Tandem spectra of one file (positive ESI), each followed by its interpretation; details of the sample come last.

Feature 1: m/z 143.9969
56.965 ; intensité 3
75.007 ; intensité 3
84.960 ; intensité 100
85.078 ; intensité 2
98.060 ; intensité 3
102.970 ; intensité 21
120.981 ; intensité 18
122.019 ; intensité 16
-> Likely inorganic or metal-containing ion. RT 0.5 min.

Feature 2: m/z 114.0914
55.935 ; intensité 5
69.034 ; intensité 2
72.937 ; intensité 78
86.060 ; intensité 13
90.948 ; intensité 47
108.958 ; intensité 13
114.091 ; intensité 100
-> Tentative composition C6H12NO+. Much of the strong signal is not assigned to this ion. RT 1.3 min.

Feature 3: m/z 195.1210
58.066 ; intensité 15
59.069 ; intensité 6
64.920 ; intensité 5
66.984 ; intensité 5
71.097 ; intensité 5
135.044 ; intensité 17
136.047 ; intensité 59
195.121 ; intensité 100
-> Mass differences fit C3H9N to 136.047. RT 1.0 min.

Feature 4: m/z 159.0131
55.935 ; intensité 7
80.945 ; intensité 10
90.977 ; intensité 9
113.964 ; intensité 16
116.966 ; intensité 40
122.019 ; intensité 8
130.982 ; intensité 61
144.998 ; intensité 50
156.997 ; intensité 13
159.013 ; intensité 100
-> Likely inorganic or metal-containing ion. RT 0.4 min.

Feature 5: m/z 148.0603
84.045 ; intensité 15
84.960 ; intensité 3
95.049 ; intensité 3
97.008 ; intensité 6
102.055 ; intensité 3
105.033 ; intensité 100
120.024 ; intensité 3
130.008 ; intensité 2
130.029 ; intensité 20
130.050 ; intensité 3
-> Composition C5H10NO4+; not identified further. Much of the strong signal is not assigned to this ion. RT 0.3 min.

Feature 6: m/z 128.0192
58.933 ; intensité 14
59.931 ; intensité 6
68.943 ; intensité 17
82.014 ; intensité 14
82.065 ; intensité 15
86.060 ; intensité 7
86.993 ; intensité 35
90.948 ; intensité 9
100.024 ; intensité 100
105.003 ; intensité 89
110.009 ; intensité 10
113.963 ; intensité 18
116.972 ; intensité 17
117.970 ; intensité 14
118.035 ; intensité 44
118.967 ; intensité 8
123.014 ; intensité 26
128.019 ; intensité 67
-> Probably not a sample metabolite as such: magnesium adduct ion, MgC3H6NO3+. RT 0.3 min.

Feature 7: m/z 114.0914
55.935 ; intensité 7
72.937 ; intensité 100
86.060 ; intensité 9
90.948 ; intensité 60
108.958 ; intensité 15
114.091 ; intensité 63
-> Tentative composition C6H12NO+. Much of the strong signal is not assigned to this ion. RT 0.9 min.

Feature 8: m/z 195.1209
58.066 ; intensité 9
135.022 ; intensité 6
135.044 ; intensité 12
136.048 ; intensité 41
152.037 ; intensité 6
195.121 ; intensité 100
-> Tentative composition C11H16NO2+. What was isolated is the M+1 isotope of that ion. RT 1.4 min.

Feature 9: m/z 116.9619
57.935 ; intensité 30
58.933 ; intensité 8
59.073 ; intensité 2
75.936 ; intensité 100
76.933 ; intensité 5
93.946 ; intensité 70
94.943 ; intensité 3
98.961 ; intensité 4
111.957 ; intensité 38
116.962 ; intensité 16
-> Likely inorganic or metal-containing ion. RT 0.3 min.

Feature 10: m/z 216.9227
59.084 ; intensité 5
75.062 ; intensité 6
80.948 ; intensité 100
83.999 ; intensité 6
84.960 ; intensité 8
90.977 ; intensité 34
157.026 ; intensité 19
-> Probably not a sample metabolite as such: salt cluster ion, C2H2O4ClNa4+. RT 0.3 min.

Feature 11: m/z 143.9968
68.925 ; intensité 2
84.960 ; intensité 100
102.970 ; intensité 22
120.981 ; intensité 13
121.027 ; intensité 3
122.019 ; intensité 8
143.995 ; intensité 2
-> Likely inorganic or metal-containing ion. RT 1.3 min.

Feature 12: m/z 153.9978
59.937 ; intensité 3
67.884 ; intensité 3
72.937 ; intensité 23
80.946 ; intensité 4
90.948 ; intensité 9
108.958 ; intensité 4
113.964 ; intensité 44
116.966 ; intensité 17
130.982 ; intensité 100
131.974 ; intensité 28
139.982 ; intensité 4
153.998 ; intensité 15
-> Likely inorganic or metal-containing ion. RT 0.5 min.

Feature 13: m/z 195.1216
58.066 ; intensité 16 = C3H8N+
89.060 ; intensité 7
119.993 ; intensité 6
135.044 ; intensité 16
136.047 ; intensité 31 = C4H7N3NaO+ (loss of C3H9N)
195.121 ; intensité 100 = C7H16N4NaO+ (precursor)
-> Tentatively Acetylagmatine, CC(=O)NCCCCNC(=N)N (C7H16N4O, [M+Na]+). This ion alone may not settle the call. RT 0.6 min.

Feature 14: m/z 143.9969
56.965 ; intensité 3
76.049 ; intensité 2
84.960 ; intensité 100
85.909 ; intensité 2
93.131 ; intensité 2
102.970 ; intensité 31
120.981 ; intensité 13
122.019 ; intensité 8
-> Likely inorganic or metal-containing ion. RT 0.9 min.

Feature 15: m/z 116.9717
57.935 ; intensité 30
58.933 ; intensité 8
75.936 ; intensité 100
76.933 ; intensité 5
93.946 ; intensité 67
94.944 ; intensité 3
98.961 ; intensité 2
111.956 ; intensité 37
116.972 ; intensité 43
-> Likely inorganic or metal-containing ion. RT 0.2 min.

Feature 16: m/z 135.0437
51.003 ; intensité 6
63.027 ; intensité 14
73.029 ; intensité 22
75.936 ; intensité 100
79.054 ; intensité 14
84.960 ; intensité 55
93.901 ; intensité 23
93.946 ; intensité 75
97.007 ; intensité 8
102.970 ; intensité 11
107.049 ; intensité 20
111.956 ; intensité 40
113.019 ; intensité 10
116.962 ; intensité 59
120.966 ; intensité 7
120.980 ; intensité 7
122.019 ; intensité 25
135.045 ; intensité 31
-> Tentative composition C8H7O2+. A better scan would help confirm this. Much of the strong signal is not assigned to this ion. RT 0.3 min.

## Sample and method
Mass spectrometer: Q Exactive
Run type: blank
Method: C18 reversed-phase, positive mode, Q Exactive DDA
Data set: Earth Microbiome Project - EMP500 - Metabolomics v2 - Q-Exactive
